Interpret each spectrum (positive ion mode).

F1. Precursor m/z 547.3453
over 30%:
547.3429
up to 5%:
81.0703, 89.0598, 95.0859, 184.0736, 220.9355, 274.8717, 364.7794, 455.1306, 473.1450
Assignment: By mass alone: 95.0859 C7H11+, 89.0598 C4H9O2+, 81.0703 C6H9+. Often a marker: 89.0598 (polyethylene glycol unit); isomers are possible. tR 49.4 min.

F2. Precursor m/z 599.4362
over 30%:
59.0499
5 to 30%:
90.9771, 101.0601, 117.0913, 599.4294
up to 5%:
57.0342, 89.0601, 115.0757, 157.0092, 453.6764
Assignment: [M+H]+ of C30H62O11; a weak lead is CC(O)COC(C)COC(C)COC(C)COC(C)COCC(C)OCC(C)OCC(C)OCC(C)OCC(C)O or something close to it. Likely class: Organooxygen compounds. Confidence 0.52. tR 49.4 min.
Chance of each structure for C30H62O11 [M+H]+: PPG (10), CC(O)COC(C)COC(C)COC(C)COC(C)COC(C)COC(C)COC(C)COC(C)COC(C)CO 30%; CC(O)COC(C)COC(C)COC(C)COC(C)COCC(C)OCC(C)OCC(C)OCC(C)OCC(C)O 13%; something else 57%
Peaks: 117.0913 C6H13O2+; 101.0601 C5H9O2+; 89.0601 C4H9O2+; 59.0499 C3H7O+

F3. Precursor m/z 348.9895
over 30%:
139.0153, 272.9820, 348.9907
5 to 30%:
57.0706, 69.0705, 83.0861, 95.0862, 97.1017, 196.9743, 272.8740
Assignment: Likely Tris(1-chloro-2-propyl)phosphate, CC(CCl)OP(=O)(OC(C)CCl)OC(C)CCl or a close isomer (C9H18Cl3O4P, [M+Na]+). Likely class: Organic phosphoric acids and derivatives. Confidence 0.76. tR 49.4 min.
Chance of each structure for C9H18Cl3O4P [M+Na]+: Tris(1-chloro-2-propyl)phosphate, CC(CCl)OP(=O)(OC(C)CCl)OC(C)CCl 29%; Tris(3-chloropropyl) phosphate, O=P(OCCCCl)(OCCCCl)OCCCCl 5%; bis(1-chloropropan-2-yl) 2-chloropropyl phosphate, CC(Cl)COP(=O)(OC(C)CCl)OC(C)CCl 4%; Tris(2-chloropropyl) phosphate, CC(Cl)COP(=O)(OCC(C)Cl)OCC(C)Cl 3%; something else 59%
Peaks: 348.9907 precursor; 272.9820 C6H13Cl2NaO4P+; 97.1017 C7H13+; 95.0862 C7H11+; 83.0861 C6H11+; 69.0705 C5H9+; 57.0706 C4H9+

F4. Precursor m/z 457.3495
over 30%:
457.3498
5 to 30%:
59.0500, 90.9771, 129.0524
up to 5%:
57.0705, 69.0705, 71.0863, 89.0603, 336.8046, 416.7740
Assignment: By mass alone: 89.0603 C4H9O2+, 69.0705 C5H9+, 57.0705 C4H9+. tR 49.4 min.

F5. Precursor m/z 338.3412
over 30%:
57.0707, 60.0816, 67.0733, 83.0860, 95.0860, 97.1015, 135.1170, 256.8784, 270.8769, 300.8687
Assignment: The ion is C22H44NO+. Confidence 0.99. tR 49.4 min.
Peaks: 135.1170 C10H15+; 97.1015 C7H13+; 95.0860 C7H11+; 83.0860 C6H11+; 60.0816 C3H10N+; 57.0707 C4H9+

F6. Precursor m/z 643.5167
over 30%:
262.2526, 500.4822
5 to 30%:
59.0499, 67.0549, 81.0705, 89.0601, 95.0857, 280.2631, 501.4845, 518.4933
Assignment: The ion is C36H72N2O5P+. tR 49.4 min.

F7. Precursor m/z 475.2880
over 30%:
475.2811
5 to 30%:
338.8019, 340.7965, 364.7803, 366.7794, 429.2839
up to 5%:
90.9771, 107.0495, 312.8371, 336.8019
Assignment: Precursor loses CH2O2 to 429.2839. By mass alone: 107.0495 C7H7O+. tR 49.4 min.

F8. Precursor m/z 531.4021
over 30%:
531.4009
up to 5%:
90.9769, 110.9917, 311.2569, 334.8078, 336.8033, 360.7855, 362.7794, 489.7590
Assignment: The ion is C31H56NaO5+. A better scan would help confirm this. tR 49.5 min.

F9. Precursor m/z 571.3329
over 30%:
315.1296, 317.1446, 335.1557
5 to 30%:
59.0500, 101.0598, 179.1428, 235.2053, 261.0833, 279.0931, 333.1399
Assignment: By mass alone: 101.0598 C5H9O2+. tR 49.5 min.

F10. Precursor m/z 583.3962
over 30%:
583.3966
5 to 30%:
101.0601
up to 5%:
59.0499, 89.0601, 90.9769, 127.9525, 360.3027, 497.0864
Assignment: By mass alone: 101.0601 C5H9O2+, 89.0601 C4H9O2+. tR 49.5 min.

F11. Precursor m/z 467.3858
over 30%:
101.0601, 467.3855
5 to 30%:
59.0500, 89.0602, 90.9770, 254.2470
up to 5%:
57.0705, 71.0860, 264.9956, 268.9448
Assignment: By mass alone: 101.0601 C5H9O2+, 89.0602 C4H9O2+, 57.0705 C4H9+. Candidate ion formulas, none certain: C27H51N2O4+, score 0.12. tR 49.5 min.

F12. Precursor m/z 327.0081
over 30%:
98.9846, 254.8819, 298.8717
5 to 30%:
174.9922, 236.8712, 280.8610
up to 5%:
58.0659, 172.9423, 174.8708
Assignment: Tentative composition C9H19Cl3O4P+. tR 49.5 min.

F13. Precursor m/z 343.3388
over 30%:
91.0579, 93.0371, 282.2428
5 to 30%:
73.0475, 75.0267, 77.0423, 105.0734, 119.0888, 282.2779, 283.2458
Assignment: No confident match or formula. tR 49.5 min.

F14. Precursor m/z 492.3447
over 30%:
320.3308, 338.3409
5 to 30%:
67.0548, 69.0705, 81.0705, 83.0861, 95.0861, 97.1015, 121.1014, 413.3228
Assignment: The ion is C25H51NO6P+. A better scan would help confirm this. tR 49.5 min.

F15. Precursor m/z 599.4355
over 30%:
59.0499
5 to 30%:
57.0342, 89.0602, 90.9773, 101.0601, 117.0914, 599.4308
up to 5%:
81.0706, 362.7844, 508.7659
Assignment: [M+H]+ of C30H62O11; a weak lead is CC(O)COC(C)COC(C)COC(C)COC(C)COCC(C)OCC(C)OCC(C)OCC(C)OCC(C)O or something close to it. Likely class: Organooxygen compounds. Confidence 0.52. tR 49.5 min.
Chance of each structure for C30H62O11 [M+H]+: PPG (10), CC(O)COC(C)COC(C)COC(C)COC(C)COC(C)COC(C)COC(C)COC(C)COC(C)CO 30%; CC(O)COC(C)COC(C)COC(C)COC(C)COCC(C)OCC(C)OCC(C)OCC(C)OCC(C)O 13%; something else 57%
Peaks: 117.0914 C6H13O2+; 101.0601 C5H9O2+; 89.0602 C4H9O2+; 59.0499 C3H7O+; 57.0342 C3H5O+

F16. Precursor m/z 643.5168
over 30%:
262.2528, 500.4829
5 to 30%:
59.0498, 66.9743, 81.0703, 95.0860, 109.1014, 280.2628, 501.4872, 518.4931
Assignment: [M+H]+ of C36H71N2O5P; a weak lead is CCCCCCCCCC=CCCC=CC(O)C(COP(=O)(O)CCN)NC(=O)CCCCCCCCCCCCCCC or something close to it. Likely class: Sphingolipids. Confidence 0.52. tR 49.5 min.
Chance of each structure for C36H71N2O5P [M+H]+: CCCCCCCCCC=CCCC=CC(O)C(COP(=O)(O)CCN)NC(=O)CCCCCCCCCCCCCCC 38%; something else 62%
Peaks: 518.4931 C34H64NO2+; 500.4829 C34H62NO+; 262.2528 C18H32N+; 109.1014 C8H13+; 95.0860 C7H11+; 81.0703 C6H9+; 59.0498 C3H7O+

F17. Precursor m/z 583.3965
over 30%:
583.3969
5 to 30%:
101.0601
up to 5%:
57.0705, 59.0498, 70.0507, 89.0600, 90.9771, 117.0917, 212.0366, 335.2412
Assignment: By mass alone: 117.0917 C6H13O2+, 101.0601 C5H9O2+, 89.0600 C4H9O2+, 59.0498 C3H7O+, 57.0705 C4H9+. Often a marker: 89.0600 (polyethylene glycol unit); isomers are possible. tR 49.6 min.

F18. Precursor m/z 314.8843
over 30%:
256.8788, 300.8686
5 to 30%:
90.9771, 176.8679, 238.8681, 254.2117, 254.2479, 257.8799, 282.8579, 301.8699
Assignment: Reads as inorganic or metal-containing ion. Confidence 0.80. tR 49.6 min.

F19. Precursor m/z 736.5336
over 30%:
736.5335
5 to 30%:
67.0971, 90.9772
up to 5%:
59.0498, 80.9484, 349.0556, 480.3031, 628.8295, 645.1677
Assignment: The ion is C40H75NNaO9+. This ion alone may not settle the call. tR 49.6 min.

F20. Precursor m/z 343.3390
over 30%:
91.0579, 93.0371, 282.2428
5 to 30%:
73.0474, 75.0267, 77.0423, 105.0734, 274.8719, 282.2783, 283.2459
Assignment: Not annotated. tR 49.6 min.

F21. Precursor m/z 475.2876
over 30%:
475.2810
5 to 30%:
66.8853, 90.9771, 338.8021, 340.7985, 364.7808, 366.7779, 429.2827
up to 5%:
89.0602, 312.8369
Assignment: Precursor loses CH2O2 to 429.2827. By mass alone: 89.0602 C4H9O2+. Often a marker: 89.0602 (polyethylene glycol unit); isomers are possible. tR 49.6 min.

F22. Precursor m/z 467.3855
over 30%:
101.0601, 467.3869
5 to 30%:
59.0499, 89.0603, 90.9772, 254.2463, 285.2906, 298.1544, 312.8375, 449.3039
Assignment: By mass alone: 101.0601 C5H9O2+, 89.0603 C4H9O2+. Candidate ion formulas, none certain: C27H51N2O4+, score 0.11. tR 49.6 min.

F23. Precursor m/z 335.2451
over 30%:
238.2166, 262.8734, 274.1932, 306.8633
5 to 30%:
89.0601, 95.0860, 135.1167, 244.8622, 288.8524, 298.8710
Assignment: By mass alone: 135.1167 C10H15+, 95.0860 C7H11+, 89.0601 C4H9O2+. tR 49.6 min.

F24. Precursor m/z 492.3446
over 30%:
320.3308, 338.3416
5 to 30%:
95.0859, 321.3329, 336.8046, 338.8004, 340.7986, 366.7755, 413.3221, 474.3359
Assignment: The ion is C25H51NO6P+. tR 49.6 min.

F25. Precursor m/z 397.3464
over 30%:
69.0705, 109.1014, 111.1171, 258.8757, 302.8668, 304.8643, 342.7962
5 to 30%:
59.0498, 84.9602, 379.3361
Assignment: The ion is C28H45O+. tR 49.6 min.

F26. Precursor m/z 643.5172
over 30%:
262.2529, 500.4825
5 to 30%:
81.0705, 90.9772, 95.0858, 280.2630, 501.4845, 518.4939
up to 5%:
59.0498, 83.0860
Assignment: [M+H]+ of C36H71N2O5P; a weak lead is CCCCCCCCCC=CCCC=CC(O)C(COP(=O)(O)CCN)NC(=O)CCCCCCCCCCCCCCC or something close to it. Likely class: Sphingolipids. Confidence 0.52. tR 49.6 min.
Chance of each structure for C36H71N2O5P [M+H]+: CCCCCCCCCC=CCCC=CC(O)C(COP(=O)(O)CCN)NC(=O)CCCCCCCCCCCCCCC 38%; something else 62%
Peaks: 518.4939 C34H64NO2+; 500.4825 C34H62NO+; 262.2529 C18H32N+; 95.0858 C7H11+; 83.0860 C6H11+; 81.0705 C6H9+; 59.0498 C3H7O+

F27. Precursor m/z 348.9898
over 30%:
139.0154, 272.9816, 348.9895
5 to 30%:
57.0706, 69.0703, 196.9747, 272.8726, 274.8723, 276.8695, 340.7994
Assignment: The ion is C9H18Cl3NaO4P+. tR 49.7 min.

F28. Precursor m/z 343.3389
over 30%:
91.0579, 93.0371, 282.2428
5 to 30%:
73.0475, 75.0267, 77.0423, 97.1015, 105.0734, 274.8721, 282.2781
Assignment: By mass alone: 97.1015 C7H13+. tR 49.7 min.

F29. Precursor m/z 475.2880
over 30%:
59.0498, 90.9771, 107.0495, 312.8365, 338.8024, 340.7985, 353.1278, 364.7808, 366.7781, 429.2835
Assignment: Precursor loses CH2O2 to 429.2835. By mass alone: 107.0495 C7H7O+, 59.0498 C3H7O+. tR 49.7 min.

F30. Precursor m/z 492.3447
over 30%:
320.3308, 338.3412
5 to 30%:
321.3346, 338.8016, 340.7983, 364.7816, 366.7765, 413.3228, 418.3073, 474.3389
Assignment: The ion is C25H51NO6P+. tR 49.7 min.

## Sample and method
Organism: Bathymodiolus puteoserpentis
Instrument: Q Exactive
Preparation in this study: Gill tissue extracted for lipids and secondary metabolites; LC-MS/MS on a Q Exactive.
Material: gill tissue
Project: Bathymodiolus comp
Tags: metabolomics
